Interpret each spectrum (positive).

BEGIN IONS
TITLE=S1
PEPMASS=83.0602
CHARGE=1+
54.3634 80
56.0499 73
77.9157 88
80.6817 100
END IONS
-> Precursor loses HCN to 56.0499. The ion is C4H7N2+. This scan alone may not settle the call. Much of the strong signal is not assigned to this ion. Observed at 70 s. CE 53.

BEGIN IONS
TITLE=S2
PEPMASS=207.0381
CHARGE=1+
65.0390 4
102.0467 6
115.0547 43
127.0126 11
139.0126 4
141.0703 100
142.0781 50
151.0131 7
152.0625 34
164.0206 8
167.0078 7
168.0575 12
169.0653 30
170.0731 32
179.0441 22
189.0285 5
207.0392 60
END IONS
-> Precursor loses CO to 179.0441. The ion is C12H10ClO+. What was isolated is the M+2 isotope of that ion. Confidence 0.97. Observed at 70 s. CE 53.

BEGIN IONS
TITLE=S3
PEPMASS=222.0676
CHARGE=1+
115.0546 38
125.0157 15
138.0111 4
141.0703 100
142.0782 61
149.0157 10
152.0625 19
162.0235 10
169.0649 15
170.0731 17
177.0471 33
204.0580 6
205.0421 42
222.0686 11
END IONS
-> Precursor loses NH3 to 205.0421, CH3NO to 177.0471. Peaks explained: 205.0421 C12H10ClO+, 141.0703 C11H9+. [M+H]+ of C12H12ClNO, probably Dehydronorketamine, NC1(c2ccccc2Cl)CCC=CC1=O. Likely class: Benzene and substituted derivatives. Confidence 0.76. Observed at 70 s. CE 53.
Candidates for C12H12ClNO [M+H]+, with the chance of each: Dehydronorketamine, NC1(c2ccccc2Cl)CCC=CC1=O 76% | none of these 24%

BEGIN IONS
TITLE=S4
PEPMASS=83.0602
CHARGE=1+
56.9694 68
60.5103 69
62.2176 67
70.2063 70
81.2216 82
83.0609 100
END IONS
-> The ion is C4H7N2+. This scan alone may not settle the call. Much of the strong signal is not assigned to this ion. Observed at 70 s. CE 53.

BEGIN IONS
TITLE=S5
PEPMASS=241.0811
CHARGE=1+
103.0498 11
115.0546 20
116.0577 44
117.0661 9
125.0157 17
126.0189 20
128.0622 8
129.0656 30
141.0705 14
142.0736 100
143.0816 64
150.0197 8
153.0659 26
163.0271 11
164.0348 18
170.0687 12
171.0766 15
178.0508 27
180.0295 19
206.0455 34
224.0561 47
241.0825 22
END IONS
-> Precursor loses NH3 to 224.0561, H2O + NH3 to 206.0455. The ion is C12H15ClNO2+. What was isolated is the M+1 isotope of that ion. Observed at 67 s. CE 53.

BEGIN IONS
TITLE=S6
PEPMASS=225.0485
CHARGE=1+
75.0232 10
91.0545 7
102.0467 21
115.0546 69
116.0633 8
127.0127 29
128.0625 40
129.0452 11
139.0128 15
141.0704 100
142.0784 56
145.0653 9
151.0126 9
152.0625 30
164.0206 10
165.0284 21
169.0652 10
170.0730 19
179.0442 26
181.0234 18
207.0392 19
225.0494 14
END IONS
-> Precursor loses H2O to 207.0392, CH2O2 to 179.0442, C2H4O2 to 165.0284. Ion C12H12ClO2+, likely [M+H]+ of C12H11ClO2; structure open. What was isolated is the M+2 isotope of that ion. Confidence 0.78. Observed at 67 s. CE 53.

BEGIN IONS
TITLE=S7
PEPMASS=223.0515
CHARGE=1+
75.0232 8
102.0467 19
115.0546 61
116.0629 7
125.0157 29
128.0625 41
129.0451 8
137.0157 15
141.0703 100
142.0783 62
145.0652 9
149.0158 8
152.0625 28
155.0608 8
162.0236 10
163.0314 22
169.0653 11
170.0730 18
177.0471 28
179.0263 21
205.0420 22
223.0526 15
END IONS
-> Precursor loses H2O to 205.0420, CH2O2 to 177.0471, C2H4O2 to 163.0314. Peaks explained: 177.0471 C11H10Cl+, 141.0703 C11H9+, 125.0157 C7H6Cl+, 115.0546 C9H7+. Ion C12H12ClO2+, likely [M+H]+ of C12H11ClO2; structure open. Confidence 0.83. Observed at 67 s. CE 53.

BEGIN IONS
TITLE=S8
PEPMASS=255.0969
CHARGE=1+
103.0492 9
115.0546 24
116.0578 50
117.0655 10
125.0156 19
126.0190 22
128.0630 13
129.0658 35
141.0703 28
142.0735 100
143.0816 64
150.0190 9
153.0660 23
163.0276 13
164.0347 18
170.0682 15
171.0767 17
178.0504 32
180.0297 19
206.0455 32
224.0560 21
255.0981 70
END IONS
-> Precursor loses CH5N to 224.0560, C3H9NO2 to 164.0347. Best ion formula, uncertain: C13H17ClNO2+. What was isolated is the M+1 isotope of that ion. Observed at 70 s. CE 53.

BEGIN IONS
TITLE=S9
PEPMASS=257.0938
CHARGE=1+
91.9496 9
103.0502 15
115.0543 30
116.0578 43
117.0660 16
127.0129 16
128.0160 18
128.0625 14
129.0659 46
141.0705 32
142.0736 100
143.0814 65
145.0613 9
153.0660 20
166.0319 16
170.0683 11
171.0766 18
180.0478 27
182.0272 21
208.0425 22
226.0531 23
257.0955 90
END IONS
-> Precursor loses CH5N to 226.0531, C3H9NO2 to 166.0319. Observed at 71 s. CE 53.

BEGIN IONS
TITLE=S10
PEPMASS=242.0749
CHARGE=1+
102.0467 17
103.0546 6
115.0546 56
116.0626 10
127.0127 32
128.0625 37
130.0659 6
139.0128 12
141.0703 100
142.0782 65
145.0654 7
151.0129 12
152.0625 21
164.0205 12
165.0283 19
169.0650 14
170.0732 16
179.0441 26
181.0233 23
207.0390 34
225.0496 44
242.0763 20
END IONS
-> Precursor loses NH3 to 225.0496, H2O + NH3 to 207.0390, C3H9NO2 to 151.0129. Tentatively Hydroxynorketamine, NC1(c2ccccc2Cl)CCCC(O)C1=O (C12H14ClNO2, [M+H]+). Likely class: Benzene and substituted derivatives. What was isolated is the M+2 isotope of that ion. Confidence 0.58. Observed at 66 s. CE 53.

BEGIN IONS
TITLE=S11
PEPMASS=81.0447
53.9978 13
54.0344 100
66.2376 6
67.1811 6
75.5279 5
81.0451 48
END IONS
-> Precursor loses HCN to 54.0344. Ion C4H5N2+, likely [M+H]+ of C4H4N2; structure open. Confidence 0.88. Observed at 66 s. CE 53.
Candidates for C4H4N2 [M+H]+, with the chance of each: Pyrimidine, c1cncnc1 29% | Pyridazine, c1ccnnc1 7% | Pyrazine, c1cnccn1 7% | none of these 57%

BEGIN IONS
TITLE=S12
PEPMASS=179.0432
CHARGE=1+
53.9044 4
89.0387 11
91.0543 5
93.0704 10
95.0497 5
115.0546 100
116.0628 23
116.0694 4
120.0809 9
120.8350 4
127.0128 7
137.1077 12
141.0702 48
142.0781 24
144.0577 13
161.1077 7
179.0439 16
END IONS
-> The ion is C11H10Cl+. What was isolated is the M+2 isotope of that ion. Confidence 0.95. The spectrum may be mixed. Observed at 73 s. CE 53.

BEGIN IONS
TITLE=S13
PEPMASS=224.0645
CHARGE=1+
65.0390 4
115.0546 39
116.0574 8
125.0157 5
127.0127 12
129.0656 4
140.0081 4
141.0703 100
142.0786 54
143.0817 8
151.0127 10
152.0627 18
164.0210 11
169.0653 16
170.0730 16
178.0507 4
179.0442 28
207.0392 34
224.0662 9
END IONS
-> Precursor loses NH3 to 207.0392, CH3NO to 179.0442. [M+H]+ of C12H12ClNO, probably Dehydronorketamine, NC1(c2ccccc2Cl)CCC=CC1=O. Likely class: Benzene and substituted derivatives. What was isolated is the M+2 isotope of that ion. Confidence 0.72. Observed at 70 s. CE 53.

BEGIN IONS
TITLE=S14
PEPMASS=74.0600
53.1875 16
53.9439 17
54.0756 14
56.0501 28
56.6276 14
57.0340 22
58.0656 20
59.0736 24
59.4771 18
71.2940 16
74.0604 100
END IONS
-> Precursor loses NH3 to 57.0340, H2O to 56.0501. Fragment formulas: 57.0340 C3H5O+, 56.0501 C3H6N+. Ion C3H8NO+, likely [M+H]+ of C3H7NO; structure open. Observed at 66 s. CE 53.

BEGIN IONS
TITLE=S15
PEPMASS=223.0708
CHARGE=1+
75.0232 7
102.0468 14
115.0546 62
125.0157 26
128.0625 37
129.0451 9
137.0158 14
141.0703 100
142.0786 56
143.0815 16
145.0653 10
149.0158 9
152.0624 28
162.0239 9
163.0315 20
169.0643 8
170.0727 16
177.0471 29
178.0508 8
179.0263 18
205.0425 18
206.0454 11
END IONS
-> The ion is C12H13ClNO+. Likely class: Benzene and substituted derivatives. What was isolated is the M+1 isotope of that ion. Confidence 0.98. The spectrum may be mixed. Observed at 70 s. CE 53.

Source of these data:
Organism or sample type: Rattus norvegicus
Acquired on: Thermo Q Exactive Orbitrap
Sample metadata: health: control (group housed); material: serum; time: 3 weeks treatment; treatment: vehicle (saline); chromatography: HILIC; SeQuant ZIC-HILIC (150 x 2.1mm,5um); group: Control
Dataset: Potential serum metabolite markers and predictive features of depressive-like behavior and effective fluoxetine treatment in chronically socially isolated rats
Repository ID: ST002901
